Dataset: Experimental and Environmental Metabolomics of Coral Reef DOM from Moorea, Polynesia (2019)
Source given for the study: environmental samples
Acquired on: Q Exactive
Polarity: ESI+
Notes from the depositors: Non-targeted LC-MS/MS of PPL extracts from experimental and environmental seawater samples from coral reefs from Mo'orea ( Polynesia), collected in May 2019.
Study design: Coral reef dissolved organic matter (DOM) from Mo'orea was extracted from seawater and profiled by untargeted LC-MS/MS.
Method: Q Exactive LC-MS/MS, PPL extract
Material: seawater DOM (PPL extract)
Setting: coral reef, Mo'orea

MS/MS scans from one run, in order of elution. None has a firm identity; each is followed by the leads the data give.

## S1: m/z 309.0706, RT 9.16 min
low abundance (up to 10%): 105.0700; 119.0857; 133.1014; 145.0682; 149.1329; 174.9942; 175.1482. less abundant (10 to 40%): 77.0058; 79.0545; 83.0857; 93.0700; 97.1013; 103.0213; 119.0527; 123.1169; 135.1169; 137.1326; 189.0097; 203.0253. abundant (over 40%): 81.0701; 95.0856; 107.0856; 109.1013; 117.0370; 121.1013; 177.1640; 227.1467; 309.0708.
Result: Low-mass fragments fit 107.0856 C8H11+, 105.0700 C8H9+, 97.1013 C7H13+, 95.0856 C7H11+, 93.0700 C7H9+, 83.0857 C6H11+, 81.0701 C6H9+, 79.0545 C6H7+.

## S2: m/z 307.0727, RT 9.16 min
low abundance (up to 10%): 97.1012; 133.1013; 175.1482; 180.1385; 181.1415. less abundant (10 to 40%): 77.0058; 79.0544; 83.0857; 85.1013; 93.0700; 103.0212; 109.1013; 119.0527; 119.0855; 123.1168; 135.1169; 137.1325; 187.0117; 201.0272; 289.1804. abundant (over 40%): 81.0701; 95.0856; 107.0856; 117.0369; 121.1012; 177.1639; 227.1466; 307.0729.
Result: Low-mass fragments fit 133.1013 C10H13+, 121.1012 C9H13+, 119.0855 C9H11+, 109.1013 C8H13+, 107.0856 C8H11+, 97.1012 C7H13+, 95.0856 C7H11+, 93.0700 C7H9+, 85.1013 C6H13+, 83.0857 C6H11+, 81.0701 C6H9+, 79.0544 C6H7+.

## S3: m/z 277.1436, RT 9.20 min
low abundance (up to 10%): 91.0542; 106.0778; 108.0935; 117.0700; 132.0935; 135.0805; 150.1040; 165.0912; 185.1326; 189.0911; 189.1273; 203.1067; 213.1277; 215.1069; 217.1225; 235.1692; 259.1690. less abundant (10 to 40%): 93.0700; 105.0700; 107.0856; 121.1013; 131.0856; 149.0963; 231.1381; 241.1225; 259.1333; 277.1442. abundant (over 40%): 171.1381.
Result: The ion is C16H21O4+. Estimated probability 1.00.
Peak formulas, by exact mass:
- 91.0542 C7H7+
- 93.0700 C7H9+
- 105.0700 C8H9+
- 107.0856 C8H11+
- 117.0700 C9H9+
- 121.1013 C9H13+
- 131.0856 C10H11+
- 135.0805 C9H11O+
- 149.0963 C10H13O+
- 165.0912 C10H13O2+
- 185.1326 C14H17+
- 189.0911 C12H13O2+
- 189.1273 C13H17O+
- 203.1067 C13H15O2+
- 213.1277 C15H17O+
- 215.1069 C14H15O2+
- 217.1225 C14H17O2+
- 231.1381 C15H19O2+
- 241.1225 C16H17O2+
- 259.1333 C16H19O3+
- 277.1442 C16H21O4+ precursor

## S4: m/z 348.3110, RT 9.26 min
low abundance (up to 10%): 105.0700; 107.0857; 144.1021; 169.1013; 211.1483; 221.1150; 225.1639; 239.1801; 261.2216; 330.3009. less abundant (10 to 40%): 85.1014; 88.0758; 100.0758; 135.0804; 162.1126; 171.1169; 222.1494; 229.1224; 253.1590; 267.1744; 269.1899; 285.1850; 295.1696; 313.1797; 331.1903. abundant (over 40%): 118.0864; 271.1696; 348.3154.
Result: Neutral losses: H2O to 330.3009. Low-mass fragments fit 162.1126 C7H16NO3+, 144.1021 C7H14NO2+, 135.0804 C9H11O+, 118.0864 C5H12NO2+, 107.0857 C8H11+, 105.0700 C8H9+, 100.0758 C5H10NO+, 88.0758 C4H10NO+, 85.1014 C6H13+.

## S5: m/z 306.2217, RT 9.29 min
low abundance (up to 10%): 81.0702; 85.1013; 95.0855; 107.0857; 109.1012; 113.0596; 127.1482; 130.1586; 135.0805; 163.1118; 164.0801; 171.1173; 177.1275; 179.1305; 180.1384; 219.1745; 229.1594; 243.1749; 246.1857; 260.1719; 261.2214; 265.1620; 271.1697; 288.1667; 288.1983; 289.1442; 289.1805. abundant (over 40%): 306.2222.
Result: Low-mass fragments fit 171.1173 C13H15+, 127.1482 C9H19+, 109.1012 C8H13+, 107.0857 C8H11+, 95.0855 C7H11+, 85.1013 C6H13+, 81.0702 C6H9+.

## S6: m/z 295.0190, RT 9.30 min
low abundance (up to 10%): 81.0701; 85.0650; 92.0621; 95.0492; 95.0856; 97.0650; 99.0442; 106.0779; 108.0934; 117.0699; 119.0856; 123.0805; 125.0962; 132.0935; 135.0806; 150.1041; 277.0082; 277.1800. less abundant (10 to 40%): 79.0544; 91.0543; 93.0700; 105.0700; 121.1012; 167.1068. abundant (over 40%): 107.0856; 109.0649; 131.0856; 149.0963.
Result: Low-mass fragments fit 93.0700 C7H9+, 91.0543 C7H7+, 85.0650 C5H9O+, 81.0701 C6H9+, 79.0544 C6H7+.

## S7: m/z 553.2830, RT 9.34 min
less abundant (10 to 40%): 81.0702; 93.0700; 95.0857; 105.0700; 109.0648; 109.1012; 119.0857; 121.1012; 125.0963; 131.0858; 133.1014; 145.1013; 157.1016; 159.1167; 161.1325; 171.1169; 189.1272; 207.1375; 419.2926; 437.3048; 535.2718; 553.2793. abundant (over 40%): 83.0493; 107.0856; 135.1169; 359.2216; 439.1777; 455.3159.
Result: Best ion formula, uncertain: C29H45O8S+. Estimated probability 0.57.
Peak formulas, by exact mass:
- 81.0702 C6H9+
- 83.0493 C5H7O+
- 93.0700 C7H9+
- 95.0857 C7H11+
- 105.0700 C8H9+
- 107.0856 C8H11+
- 109.0648 C7H9O+
- 109.1012 C8H13+
- 119.0857 C9H11+
- 121.1012 C9H13+
- 125.0963 C8H13O+
- 131.0858 C10H11+
- 133.1014 C10H13+
- 135.1169 C10H15+
- 145.1013 C11H13+
- 157.1016 C12H13+
- 159.1167 C12H15+
- 161.1325 C12H17+
- 171.1169 C13H15+
- 189.1272 C13H17O+
- 207.1375 C13H19O2+
- 359.2216 C22H31O4+
- 439.1777 C22H31O7S+
- 455.3159 C29H43O4+
- 535.2718 C29H43O7S+
- 553.2793 C29H45O8S+ precursor

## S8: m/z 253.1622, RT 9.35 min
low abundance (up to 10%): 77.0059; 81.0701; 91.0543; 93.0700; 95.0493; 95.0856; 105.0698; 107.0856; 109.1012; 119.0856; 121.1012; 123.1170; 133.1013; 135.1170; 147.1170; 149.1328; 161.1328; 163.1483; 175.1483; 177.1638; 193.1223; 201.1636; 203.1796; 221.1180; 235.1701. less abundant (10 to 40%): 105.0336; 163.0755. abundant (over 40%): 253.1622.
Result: Low-mass fragments fit 161.1328 C12H17+, 147.1170 C11H15+, 135.1170 C10H15+, 133.1013 C10H13+, 121.1012 C9H13+, 119.0856 C9H11+, 109.1012 C8H13+, 107.0856 C8H11+, 105.0698 C8H9+, 95.0856 C7H11+, 93.0700 C7H9+, 81.0701 C6H9+.

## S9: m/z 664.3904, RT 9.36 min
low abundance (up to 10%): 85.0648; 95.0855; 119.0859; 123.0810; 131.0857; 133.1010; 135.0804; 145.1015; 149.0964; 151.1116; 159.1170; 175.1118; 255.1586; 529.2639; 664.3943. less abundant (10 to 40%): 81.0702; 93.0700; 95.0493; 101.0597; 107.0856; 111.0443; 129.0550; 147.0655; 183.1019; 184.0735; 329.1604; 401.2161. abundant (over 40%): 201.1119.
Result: C32H58NO13+; most likely C32H54O13 as [M+NH4]+. No structure assigned. Estimated probability 0.89.
Peak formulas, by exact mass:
- 81.0702 C6H9+
- 85.0648 C5H9O+
- 93.0700 C7H9+
- 95.0493 C6H7O+
- 95.0855 C7H11+
- 101.0597 C5H9O2+
- 107.0856 C8H11+
- 111.0443 C6H7O2+
- 119.0859 C9H11+
- 123.0810 C8H11O+
- 129.0550 C6H9O3+
- 131.0857 C10H11+
- 133.1010 C10H13+
- 135.0804 C9H11O+
- 145.1015 C11H13+
- 147.0655 C6H11O4+
- 149.0964 C10H13O+
- 151.1116 C10H15O+
- 159.1170 C12H15+
- 175.1118 C12H15O+
- 183.1019 C10H15O3+
- 184.0735 C9H12O4+•
- 201.1119 C10H17O4+
- 255.1586 C14H23O4+
- 329.1604 C16H25O7+
- 401.2161 C20H33O8+
- 664.3943 C32H58NO13+ precursor

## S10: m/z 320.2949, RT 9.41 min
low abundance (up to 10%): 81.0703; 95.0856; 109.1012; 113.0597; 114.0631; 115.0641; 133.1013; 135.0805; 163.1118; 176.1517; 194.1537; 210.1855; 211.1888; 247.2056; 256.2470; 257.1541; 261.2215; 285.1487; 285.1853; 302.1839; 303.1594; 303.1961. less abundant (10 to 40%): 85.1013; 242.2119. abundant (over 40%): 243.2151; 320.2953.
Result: The ion is C21H38NO+. A better scan would help confirm this.

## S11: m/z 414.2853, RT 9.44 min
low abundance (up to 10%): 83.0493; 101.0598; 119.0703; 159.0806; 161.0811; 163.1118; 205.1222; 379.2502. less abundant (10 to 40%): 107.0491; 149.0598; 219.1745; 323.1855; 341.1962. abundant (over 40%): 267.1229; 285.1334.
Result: The ion is C22H40NO6+. Some main peaks are unassigned, so the spectrum may be mixed.

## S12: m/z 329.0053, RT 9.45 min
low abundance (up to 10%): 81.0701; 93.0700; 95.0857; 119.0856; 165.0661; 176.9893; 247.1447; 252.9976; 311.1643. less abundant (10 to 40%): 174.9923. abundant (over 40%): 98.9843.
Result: Best ion formula, uncertain: C9H19Cl3O4P+. What was isolated is the M+2 isotope of that ion. Estimated probability 0.71.

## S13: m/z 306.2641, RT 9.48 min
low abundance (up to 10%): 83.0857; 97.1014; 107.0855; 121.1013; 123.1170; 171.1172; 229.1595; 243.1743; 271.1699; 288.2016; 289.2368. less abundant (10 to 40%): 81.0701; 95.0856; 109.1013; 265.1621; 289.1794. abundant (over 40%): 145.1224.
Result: Best ion formula, uncertain: C16H36NO4+. Estimated probability 0.67.
Peak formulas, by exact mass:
- 81.0701 C6H9+
- 95.0856 C7H11+
- 97.1014 C7H13+
- 107.0855 C8H11+
- 109.1013 C8H13+
- 123.1170 C9H15+
- 145.1224 C8H17O2+
- 289.2368 C16H33O4+

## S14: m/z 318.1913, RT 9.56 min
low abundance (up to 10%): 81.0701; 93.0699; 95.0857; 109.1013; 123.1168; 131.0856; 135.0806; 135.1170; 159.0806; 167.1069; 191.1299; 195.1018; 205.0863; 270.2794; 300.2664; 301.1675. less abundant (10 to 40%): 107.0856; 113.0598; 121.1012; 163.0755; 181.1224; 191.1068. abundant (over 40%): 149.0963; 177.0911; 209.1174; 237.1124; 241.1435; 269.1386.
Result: C15H28NO6+; most likely C15H24O6 as [M+NH4]+. No structure assigned. Estimated probability 1.00.
Peak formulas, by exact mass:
- 107.0856 C8H11+
- 113.0598 C6H9O2+
- 121.1012 C9H13+
- 135.0806 C9H11O+
- 149.0963 C10H13O+
- 163.0755 C10H11O2+
- 181.1224 C11H17O2+
- 191.1068 C12H15O2+
- 209.1174 C12H17O3+
- 237.1124 C13H17O4+
- 241.1435 C13H21O4+
- 269.1386 C14H21O5+

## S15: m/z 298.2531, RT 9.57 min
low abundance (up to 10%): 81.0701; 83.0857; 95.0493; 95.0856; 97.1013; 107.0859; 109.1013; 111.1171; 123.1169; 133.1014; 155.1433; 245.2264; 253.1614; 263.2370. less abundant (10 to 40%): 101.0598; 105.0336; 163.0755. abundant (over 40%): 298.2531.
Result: Best ion formula, uncertain: C21H32N+. Possibly formed in the source.

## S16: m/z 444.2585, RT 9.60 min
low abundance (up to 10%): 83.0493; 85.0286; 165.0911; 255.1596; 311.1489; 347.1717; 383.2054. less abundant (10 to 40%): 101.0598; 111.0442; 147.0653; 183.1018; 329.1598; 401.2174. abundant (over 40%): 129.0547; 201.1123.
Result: Best ion formula, uncertain: C20H39NNaO8+. Another ion of the same compound would help confirm this. Estimated probability 0.70.
Peak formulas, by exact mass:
- 101.0598 C5H9O2+
- 111.0442 C6H7O2+
- 129.0547 C6H9O3+
- 147.0653 C6H11O4+
- 183.1018 C10H15O3+
- 201.1123 C10H17O4+
- 255.1596 C14H23O4+

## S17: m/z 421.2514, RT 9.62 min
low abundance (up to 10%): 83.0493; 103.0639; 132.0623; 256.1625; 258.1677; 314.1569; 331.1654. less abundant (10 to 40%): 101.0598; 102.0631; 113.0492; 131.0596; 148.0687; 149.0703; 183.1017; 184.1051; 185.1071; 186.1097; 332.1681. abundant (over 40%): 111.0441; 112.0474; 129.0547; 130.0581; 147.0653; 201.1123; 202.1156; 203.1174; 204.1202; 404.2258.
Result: Likely magnesium adduct ion: MgC18H39NO8+. Estimated probability 0.69.

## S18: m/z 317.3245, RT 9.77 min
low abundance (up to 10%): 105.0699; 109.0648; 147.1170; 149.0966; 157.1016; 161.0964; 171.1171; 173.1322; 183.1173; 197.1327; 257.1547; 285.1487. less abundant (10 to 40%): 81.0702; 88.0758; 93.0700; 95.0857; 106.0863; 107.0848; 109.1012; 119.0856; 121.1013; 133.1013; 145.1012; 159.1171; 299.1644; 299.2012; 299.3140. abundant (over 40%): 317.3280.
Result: The ion is C19H42NO2+. What was isolated is the M+1 isotope of that ion.

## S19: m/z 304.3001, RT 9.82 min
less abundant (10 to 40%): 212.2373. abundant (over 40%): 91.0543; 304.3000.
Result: Benzododecinium, CCCCCCCCCCCC[N+](C)(C)Cc1ccccc1 or a close isomer (C21H38N, [M]+). Class: Benzene and substituted derivatives. Estimated probability 0.97.
Candidates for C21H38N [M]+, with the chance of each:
- 97% Benzododecinium, CCCCCCCCCCCC[N+](C)(C)Cc1ccccc1
- 3% not listed
Peak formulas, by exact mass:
- 91.0543 C7H7+
- 212.2373 C14H30N+
- 304.3000 C21H38N+ precursor
